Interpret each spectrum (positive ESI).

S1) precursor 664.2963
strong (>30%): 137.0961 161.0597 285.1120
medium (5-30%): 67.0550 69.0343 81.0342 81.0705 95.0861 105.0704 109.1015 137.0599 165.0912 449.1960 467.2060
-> Tentative composition C33H46NO13+. Confidence 0.66. CE 27.5.
Fragment ions: m/z 467.2060 C27H31O7+; m/z 285.1120 C17H17O4+; m/z 165.0912 C10H13O2+; m/z 161.0597 C10H9O2+; m/z 137.0961 C9H13O+; m/z 137.0599 C8H9O2+; m/z 109.1015 C8H13+; m/z 105.0704 C8H9+; m/z 95.0861 C7H11+; m/z 81.0705 C6H9+; m/z 81.0342 C5H5O+; m/z 69.0343 C4H5O+; m/z 67.0550 C5H7+

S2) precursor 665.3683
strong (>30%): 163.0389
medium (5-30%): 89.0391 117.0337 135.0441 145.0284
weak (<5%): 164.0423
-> Tentative composition C39H53O9+. Confidence 0.52. CE 27.5.
Fragment ions: m/z 163.0389 C9H7O3+; m/z 145.0284 C9H5O2+; m/z 135.0441 C8H7O2+; m/z 117.0337 C8H5O+; m/z 89.0391 C7H5+

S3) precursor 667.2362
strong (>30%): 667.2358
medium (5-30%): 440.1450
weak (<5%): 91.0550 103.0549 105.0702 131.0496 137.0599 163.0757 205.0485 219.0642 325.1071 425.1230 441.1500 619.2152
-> Ion C33H40NaO13+, likely [M+Na]+ of C33H40O13; structure open. Class: Furanoid lignans. Confidence 0.83. CE 27.5.
Fragment ions: m/z 667.2358 C33H40NaO13+ precursor; m/z 619.2152 C32H36NaO11+ (loss of CH4O2); m/z 440.1450 C22H25NaO8+•; m/z 425.1230 C23H21O8+; m/z 325.1071 C19H17O5+; m/z 163.0757 C10H11O2+; m/z 137.0599 C8H9O2+; m/z 131.0496 C9H7O+; m/z 105.0702 C8H9+; m/z 103.0549 C8H7+; m/z 91.0550 C7H7+
Chance of each structure for C33H40O13 [M+Na]+: COc1cc(C2OCC3C(c4cc(OC)c(OC(CO)C(O)c5ccc(OC)c(O)c5OC)c(OC)c4)OCC23)cc(OC)c1O (0.29); COc1cc(C(O)C(CO)Oc2c(OC)cc(C3OCC4C(c5cc(OC)c(O)c(OC)c5)OCC34)cc2OC)cc(OC)c1O (0.21); COc1cc(C(OC)C(CO)Oc2c(OC)cc(C3OCC4C(c5cc(OC)c(O)c(OC)c5)OCC34)cc2OC)c(O)cc1O (in silico) (0.03); other (0.47)

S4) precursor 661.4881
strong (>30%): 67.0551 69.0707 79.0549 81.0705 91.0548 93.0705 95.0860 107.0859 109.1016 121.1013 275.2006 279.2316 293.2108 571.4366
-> Small ions: 121.1013 C9H13+, 109.1016 C8H13+, 107.0859 C8H11+, 95.0860 C7H11+, 93.0705 C7H9+, 91.0548 C7H7+, 81.0705 C6H9+, 79.0549 C6H7+. CE 27.5.

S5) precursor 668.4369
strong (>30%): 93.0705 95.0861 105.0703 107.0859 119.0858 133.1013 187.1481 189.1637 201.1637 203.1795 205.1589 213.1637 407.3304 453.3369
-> Ion C36H62NO10+, likely [M+NH4]+ of C36H58O10; structure open. Confidence 0.98. CE 27.5.
Fragment ions: m/z 213.1637 C16H21+; m/z 205.1589 C14H21O+; m/z 203.1795 C15H23+; m/z 201.1637 C15H21+; m/z 189.1637 C14H21+; m/z 187.1481 C14H19+; m/z 133.1013 C10H13+; m/z 119.0858 C9H11+; m/z 107.0859 C8H11+; m/z 105.0703 C8H9+; m/z 95.0861 C7H11+; m/z 93.0705 C7H9+
Chance of each structure for C36H58O10 [M+NH4]+: Pedunculoside, CC1CCC2(C(=O)OC3OC(CO)C(O)C(O)C3O)CCC3(C)C(=CCC4C5(C)CCC(O)C(C)(CO)C5CCC43C)C2C1(C)O (0.12); CC1(C)CCC2(C(=O)OC3OC(CO)C(O)C(O)C3O)CCC3(C)C(=CCC4C5(C)CC(O)C(O)C(C)(C)C5CCC43C)C2C1O (0.07); CC1(C)CCC2(C(=O)O)CCC3(C)C(=CCC4C5(C)CC(O)C(OC6OC(CO)C(O)C(O)C6O)C(C)(CO)C5CCC43C)C2C1 (0.06); other (0.75)

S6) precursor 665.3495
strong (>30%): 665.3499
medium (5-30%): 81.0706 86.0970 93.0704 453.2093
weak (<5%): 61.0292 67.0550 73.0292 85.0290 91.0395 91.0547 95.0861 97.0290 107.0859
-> Small ions: 107.0859 C8H11+, 97.0290 C5H5O2+, 95.0861 C7H11+, 93.0704 C7H9+, 91.0547 C7H7+, 91.0395 C3H7O3+, 86.0970 C5H12N+, 85.0290 C4H5O2+, 81.0706 C6H9+. CE 27.5.

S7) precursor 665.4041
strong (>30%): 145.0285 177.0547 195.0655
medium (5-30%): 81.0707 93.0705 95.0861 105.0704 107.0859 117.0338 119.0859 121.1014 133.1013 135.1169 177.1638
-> Ion C40H57O8+, likely [M+H]+ of C40H56O8; structure open. Confidence 0.96. CE 27.5.
Fragment ions: m/z 195.0655 C10H11O4+; m/z 177.1638 C13H21+; m/z 177.0547 C10H9O3+; m/z 145.0285 C9H5O2+; m/z 135.1169 C10H15+; m/z 133.1013 C10H13+; m/z 121.1014 C9H13+; m/z 119.0859 C9H11+; m/z 117.0338 C8H5O+; m/z 107.0859 C8H11+; m/z 105.0704 C8H9+; m/z 95.0861 C7H11+; m/z 93.0705 C7H9+; m/z 81.0707 C6H9+
Chance of each structure for C40H56O8 [M+H]+: 3-O-trans-Feruloyleuscaphic acid, COc1cc(C=CC(=O)OC2C(O)CC3(C)C(CCC4(C)C3CC=C3C5C(C(=O)O)(CCC(C)C5(C)O)CCC34C)C2(C)C)ccc1O (0.14); COc1cc(C=CC(=O)OCC2(C)C(O)C(O)CC3(C)C2CCC2(C)C3CC=C3C4CC(C)(C)CCC4(C(=O)O)CCC32C)ccc1O (in silico) (0.03); other (0.83)

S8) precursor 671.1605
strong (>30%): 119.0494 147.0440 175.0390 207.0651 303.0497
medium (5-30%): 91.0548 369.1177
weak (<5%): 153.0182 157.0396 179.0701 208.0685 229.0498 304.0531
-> Tentatively COc1cc(C=CC(=O)OCC2OC(Oc3c(-c4ccc(O)c(O)c4)oc4cc(O)cc(O)c4c3=O)C(O)C(O)C2O)cc(OC)c1O or a related isomer (C32H30O16, [M+H]+). Class: Flavonoids. Confidence 0.52. CE 27.5.
Fragment ions: m/z 369.1177 C17H21O9+; m/z 303.0497 C15H11O7+; m/z 207.0651 C11H11O4+; m/z 175.0390 C10H7O3+; m/z 147.0440 C9H7O2+; m/z 119.0494 C8H7O+; m/z 91.0548 C7H7+
Chance of each structure for C32H30O16 [M+H]+: COc1cc(C=CC(=O)OCC2OC(Oc3c(-c4ccc(O)c(O)c4)oc4cc(O)cc(O)c4c3=O)C(O)C(O)C2O)cc(OC)c1O (0.34); COc1cc(C=CC(=O)OCC2OC(Oc3cc(O)c4c(=O)c(O)c(-c5ccc(O)c(O)c5)oc4c3)C(O)C(O)C2O)cc(OC)c1O (in silico) (0.08); other (0.58)

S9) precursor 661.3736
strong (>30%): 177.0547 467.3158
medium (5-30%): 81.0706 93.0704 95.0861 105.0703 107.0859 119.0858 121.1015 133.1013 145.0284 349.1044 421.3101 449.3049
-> Ion C40H53O8+, likely [M+H]+ of C40H52O8; structure open. Confidence 0.84. CE 27.5.
Fragment ions: m/z 467.3158 C30H43O4+; m/z 449.3049 C30H41O3+; m/z 421.3101 C29H41O2+; m/z 177.0547 C10H9O3+; m/z 145.0284 C9H5O2+; m/z 133.1013 C10H13+; m/z 121.1015 C9H13+; m/z 119.0858 C9H11+; m/z 107.0859 C8H11+; m/z 105.0703 C8H9+; m/z 95.0861 C7H11+; m/z 93.0704 C7H9+; m/z 81.0706 C6H9+

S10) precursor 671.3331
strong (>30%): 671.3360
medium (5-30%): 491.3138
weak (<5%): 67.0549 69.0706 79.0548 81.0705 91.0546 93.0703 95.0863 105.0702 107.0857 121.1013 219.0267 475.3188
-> Small ions: 121.1013 C9H13+, 107.0857 C8H11+, 105.0702 C8H9+, 93.0703 C7H9+, 91.0546 C7H7+, 81.0705 C6H9+, 79.0548 C6H7+. CE 27.5.

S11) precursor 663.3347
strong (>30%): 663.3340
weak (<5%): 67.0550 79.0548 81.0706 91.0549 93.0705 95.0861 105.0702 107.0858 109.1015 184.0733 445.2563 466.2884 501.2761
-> Small ions: 109.1015 C8H13+, 107.0858 C8H11+, 105.0702 C8H9+, 95.0861 C7H11+, 93.0705 C7H9+, 91.0549 C7H7+, 79.0548 C6H7+. CE 27.5.

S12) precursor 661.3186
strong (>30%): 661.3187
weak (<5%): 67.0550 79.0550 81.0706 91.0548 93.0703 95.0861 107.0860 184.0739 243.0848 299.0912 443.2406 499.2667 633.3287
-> Mass differences fit C6H10O5 to 499.2667. Small ions: 107.0860 C8H11+, 95.0861 C7H11+, 93.0703 C7H9+, 91.0548 C7H7+. CE 27.5.

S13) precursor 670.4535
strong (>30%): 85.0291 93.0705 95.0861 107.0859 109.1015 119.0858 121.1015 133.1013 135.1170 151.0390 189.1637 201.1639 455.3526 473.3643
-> Tentative composition C36H64NO10+. Confidence 0.87. CE 27.5.
Fragment ions: m/z 473.3643 C30H49O4+; m/z 201.1639 C15H21+; m/z 189.1637 C14H21+; m/z 151.0390 C8H7O3+; m/z 135.1170 C10H15+; m/z 133.1013 C10H13+; m/z 121.1015 C9H13+; m/z 119.0858 C9H11+; m/z 109.1015 C8H13+; m/z 107.0859 C8H11+; m/z 95.0861 C7H11+; m/z 93.0705 C7H9+; m/z 85.0291 C4H5O2+

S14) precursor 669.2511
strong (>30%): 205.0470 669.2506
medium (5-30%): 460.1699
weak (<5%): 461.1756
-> Ion C33H42NaO13+, likely [M+Na]+ of C33H42O13; structure open. Confidence 0.73. CE 27.5.
Fragment ions: m/z 669.2506 C33H42NaO13+ precursor; m/z 460.1699 C22H29NaO9+•; m/z 205.0470 C9H10NaO4+

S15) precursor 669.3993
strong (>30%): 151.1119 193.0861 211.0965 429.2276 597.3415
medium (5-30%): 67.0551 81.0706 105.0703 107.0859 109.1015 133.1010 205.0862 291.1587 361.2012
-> Tentative composition C39H57O9+. Confidence 0.58. CE 27.5.
Fragment ions: m/z 597.3415 C35H49O8+ (loss of C4H8O); m/z 429.2276 C25H33O6+; m/z 361.2012 C21H29O5+; m/z 291.1587 C17H23O4+; m/z 211.0965 C11H15O4+; m/z 205.0862 C12H13O3+; m/z 193.0861 C11H13O3+; m/z 151.1119 C10H15O+; m/z 133.1010 C10H13+; m/z 109.1015 C8H13+; m/z 107.0859 C8H11+; m/z 105.0703 C8H9+; m/z 81.0706 C6H9+; m/z 67.0551 C5H7+
Chance of each structure for C39H56O9 [M+H]+: CC=C(C)C1OC2(CCC1C)CC1CC(CC=C(C)C(OC(=O)C(C)C)C(C)C=CC=C3COC4C(OC)C(C)=CC(C(=O)O1)C34O)O2 (0.20); COC1CC(C2C(C)=CCC3CC(CC4(C=CC(C)C(C)O4)O3)OC(=O)C3C=C(C)C(O)C4OCC(=CC=CC2C)C34O)OC(C)C1C (0.04); other (0.76)

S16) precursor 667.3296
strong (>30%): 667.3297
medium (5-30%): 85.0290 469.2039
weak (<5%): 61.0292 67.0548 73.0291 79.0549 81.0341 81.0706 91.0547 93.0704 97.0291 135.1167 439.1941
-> Ion C32H52NaO13+, likely [M+Na]+ of C32H52O13; structure open. Confidence 0.77. CE 27.5.
Fragment ions: m/z 667.3297 C32H52NaO13+ precursor; m/z 469.2039 C21H34NaO10+; m/z 439.1941 C20H32NaO9+; m/z 135.1167 C10H15+; m/z 97.0291 C5H5O2+; m/z 93.0704 C7H9+; m/z 91.0547 C7H7+; m/z 85.0290 C4H5O2+; m/z 81.0706 C6H9+; m/z 81.0341 C5H5O+; m/z 79.0549 C6H7+; m/z 73.0291 C3H5O2+; m/z 67.0548 C5H7+; m/z 61.0292 C2H5O2+

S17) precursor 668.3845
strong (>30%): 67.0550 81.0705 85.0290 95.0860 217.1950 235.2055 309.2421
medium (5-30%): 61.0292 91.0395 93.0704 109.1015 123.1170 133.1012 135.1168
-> Tentative composition C31H58NO14+. CE 27.5.
Fragment ions: m/z 309.2421 C19H33O3+; m/z 235.2055 C16H27O+; m/z 217.1950 C16H25+; m/z 135.1168 C10H15+; m/z 133.1012 C10H13+; m/z 123.1170 C9H15+; m/z 109.1015 C8H13+; m/z 95.0860 C7H11+; m/z 93.0704 C7H9+; m/z 91.0395 C3H7O3+; m/z 85.0290 C4H5O2+; m/z 81.0705 C6H9+; m/z 67.0550 C5H7+; m/z 61.0292 C2H5O2+

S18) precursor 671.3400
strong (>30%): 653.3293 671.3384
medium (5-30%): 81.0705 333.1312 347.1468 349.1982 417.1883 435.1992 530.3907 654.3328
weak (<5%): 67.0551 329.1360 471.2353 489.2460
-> Tentative composition C35H52NaO11+. Confidence 0.83. CE 27.5.
Fragment ions: m/z 671.3384 C35H52NaO11+ precursor; m/z 653.3293 C35H50NaO10+ (loss of H2O); m/z 489.2460 C25H38NaO8+; m/z 471.2353 C25H36NaO7+; m/z 435.1992 C21H32NaO8+; m/z 417.1883 C21H30NaO7+; m/z 349.1982 C18H30NaO5+; m/z 347.1468 C17H24NaO6+; m/z 333.1312 C16H22NaO6+; m/z 329.1360 C17H22NaO5+; m/z 81.0705 C6H9+; m/z 67.0551 C5H7+

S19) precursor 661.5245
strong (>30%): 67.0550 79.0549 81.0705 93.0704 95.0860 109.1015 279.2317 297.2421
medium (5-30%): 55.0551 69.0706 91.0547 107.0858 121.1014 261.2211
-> Tentative formulas, best first: C37H73O9+ (score 0.78, explains 83%). If right, neutral C37H72O9, [M+H]+. If C37H73O9+: peaks explained: 297.2421 C18H33O3+, 279.2317 C18H31O2+, 261.2211 C18H29O+, 121.1014 C9H13+, 109.1015 C8H13+, 107.0858 C8H11+, 95.0860 C7H11+, 93.0704 C7H9+, 91.0547 C7H7+, 81.0705 C6H9+, 79.0549 C6H7+, 69.0706 C5H9+, 67.0550 C5H7+, 55.0551 C4H7+. CE 27.5.

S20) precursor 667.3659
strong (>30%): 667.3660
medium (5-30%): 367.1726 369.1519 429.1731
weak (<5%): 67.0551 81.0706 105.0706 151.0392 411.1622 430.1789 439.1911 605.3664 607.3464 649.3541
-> Tentative composition C33H56NaO12+. Confidence 0.58. CE 27.5.
Fragment ions: m/z 667.3660 C33H56NaO12+ precursor; m/z 607.3464 C31H52NaO10+ (loss of C2H4O2); m/z 605.3664 C32H54NaO9+ (loss of CH2O3); m/z 429.1731 C18H30NaO10+; m/z 411.1622 C18H28NaO9+; m/z 369.1519 C16H26NaO8+; m/z 367.1726 C17H28NaO7+; m/z 151.0392 C8H7O3+; m/z 105.0706 C8H9+; m/z 81.0706 C6H9+; m/z 67.0551 C5H7+

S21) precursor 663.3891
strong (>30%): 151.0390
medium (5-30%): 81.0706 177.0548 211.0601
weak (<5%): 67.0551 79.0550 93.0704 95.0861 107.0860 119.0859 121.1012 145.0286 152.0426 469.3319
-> Tentative formulas, best first: C40H55O8+ (score 0.73, explains 89%). If right, neutral C40H54O8, [M+H]+. If C40H55O8+: assigned ions: 211.0601 C10H11O5+, 177.0548 C10H9O3+, 151.0390 C8H7O3+, 145.0286 C9H5O2+, 121.1012 C9H13+, 119.0859 C9H11+, 107.0860 C8H11+, 95.0861 C7H11+, 93.0704 C7H9+, 81.0706 C6H9+, 79.0550 C6H7+. CE 27.5.

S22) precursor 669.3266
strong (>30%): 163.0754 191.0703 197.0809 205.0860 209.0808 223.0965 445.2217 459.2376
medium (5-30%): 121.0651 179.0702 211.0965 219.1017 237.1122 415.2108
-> Tentative formulas, best first: C37H49O11+ (score 0.81, explains 100%). If right, neutral C37H48O11, [M+H]+. If C37H49O11+: fragments: 459.2376 C26H35O7+, 445.2217 C25H33O7+, 415.2108 C24H31O6+, 237.1122 C13H17O4+, 223.0965 C12H15O4+, 219.1017 C13H15O3+, 211.0965 C11H15O4+, 209.0808 C11H13O4+, 205.0860 C12H13O3+, 197.0809 C10H13O4+, 191.0703 C11H11O3+, 179.0702 C10H11O3+, 163.0754 C10H11O2+, 121.0651 C8H9O+. CE 27.5.

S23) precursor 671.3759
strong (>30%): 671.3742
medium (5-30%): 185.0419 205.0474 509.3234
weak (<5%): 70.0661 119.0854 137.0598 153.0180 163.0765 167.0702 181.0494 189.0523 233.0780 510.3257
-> Ion C36H56NaO10+, likely [M+Na]+ of C36H56O10; structure open. Confidence 0.79. CE 27.5.
Fragment ions: m/z 671.3742 C36H56NaO10+ precursor; m/z 509.3234 C30H46NaO5+; m/z 233.0780 C11H14NaO4+; m/z 205.0474 C9H10NaO4+; m/z 189.0523 C9H10NaO3+; m/z 185.0419 C6H10NaO5+; m/z 181.0494 C9H9O4+; m/z 167.0702 C9H11O3+; m/z 163.0765 C10H11O2+; m/z 153.0180 C7H5O4+; m/z 137.0598 C8H9O2+; m/z 119.0854 C9H11+

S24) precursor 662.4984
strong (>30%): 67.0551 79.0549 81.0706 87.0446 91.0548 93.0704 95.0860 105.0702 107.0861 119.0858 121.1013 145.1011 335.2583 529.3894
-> Tentative composition C39H68NO7+. Confidence 0.59. CE 27.5.
Fragment ions: m/z 529.3894 C33H53O5+; m/z 335.2583 C21H35O3+; m/z 145.1011 C11H13+; m/z 121.1013 C9H13+; m/z 119.0858 C9H11+; m/z 107.0861 C8H11+; m/z 105.0702 C8H9+; m/z 95.0860 C7H11+; m/z 93.0704 C7H9+; m/z 91.0548 C7H7+; m/z 87.0446 C4H7O2+; m/z 81.0706 C6H9+; m/z 79.0549 C6H7+; m/z 67.0551 C5H7+

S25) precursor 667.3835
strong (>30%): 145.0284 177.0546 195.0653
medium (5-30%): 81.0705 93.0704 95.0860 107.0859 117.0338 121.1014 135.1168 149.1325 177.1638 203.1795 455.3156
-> Tentative composition C39H55O9+. Confidence 0.60. CE 27.5.
Fragment ions: m/z 455.3156 C29H43O4+; m/z 203.1795 C15H23+; m/z 195.0653 C10H11O4+; m/z 177.1638 C13H21+; m/z 177.0546 C10H9O3+; m/z 149.1325 C11H17+; m/z 145.0284 C9H5O2+; m/z 135.1168 C10H15+; m/z 121.1014 C9H13+; m/z 117.0338 C8H5O+; m/z 107.0859 C8H11+; m/z 95.0860 C7H11+; m/z 93.0704 C7H9+; m/z 81.0705 C6H9+

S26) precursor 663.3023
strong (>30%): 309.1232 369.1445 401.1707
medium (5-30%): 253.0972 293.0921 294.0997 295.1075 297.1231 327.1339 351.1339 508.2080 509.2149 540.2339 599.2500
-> Tentative formulas, best first: C35H43N4O9+ (score 0.09, explains 100%). CE 27.5.

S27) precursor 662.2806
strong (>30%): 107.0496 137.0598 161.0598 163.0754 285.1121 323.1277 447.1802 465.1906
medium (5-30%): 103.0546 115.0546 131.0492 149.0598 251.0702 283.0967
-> Tentative formulas, best first: C33H44NO13+ (score 0.64, explains 92%). If C33H44NO13+: fragment formulas: 465.1906 C27H29O7+, 323.1277 C20H19O4+, 285.1121 C17H17O4+, 283.0967 C17H15O4+, 251.0702 C16H11O3+, 163.0754 C10H11O2+, 161.0598 C10H9O2+, 149.0598 C9H9O2+, 137.0598 C8H9O2+, 131.0492 C9H7O+, 115.0546 C9H7+, 107.0496 C7H7O+, 103.0546 C8H7+. CE 27.5.

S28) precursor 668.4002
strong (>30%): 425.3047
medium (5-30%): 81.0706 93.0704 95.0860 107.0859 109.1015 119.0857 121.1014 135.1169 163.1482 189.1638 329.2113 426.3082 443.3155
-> Ion C35H58NO11+, likely [M+NH4]+ of C35H54O11; structure open. Confidence 0.80. CE 27.5.
Fragment ions: m/z 443.3155 C28H43O4+; m/z 425.3047 C28H41O3+; m/z 329.2113 C21H29O3+; m/z 189.1638 C14H21+; m/z 163.1482 C12H19+; m/z 135.1169 C10H15+; m/z 121.1014 C9H13+; m/z 119.0857 C9H11+; m/z 109.1015 C8H13+; m/z 107.0859 C8H11+; m/z 95.0860 C7H11+; m/z 93.0704 C7H9+; m/z 81.0706 C6H9+

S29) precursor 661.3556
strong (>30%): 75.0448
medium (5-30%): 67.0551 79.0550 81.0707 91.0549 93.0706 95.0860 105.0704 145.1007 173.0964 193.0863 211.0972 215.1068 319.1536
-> Small ions: 105.0704 C8H9+, 95.0860 C7H11+, 93.0706 C7H9+, 91.0549 C7H7+. CE 27.5.

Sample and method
Study organism: Callistemon rigidus
Mass spectrometer: Q Exactive
Study: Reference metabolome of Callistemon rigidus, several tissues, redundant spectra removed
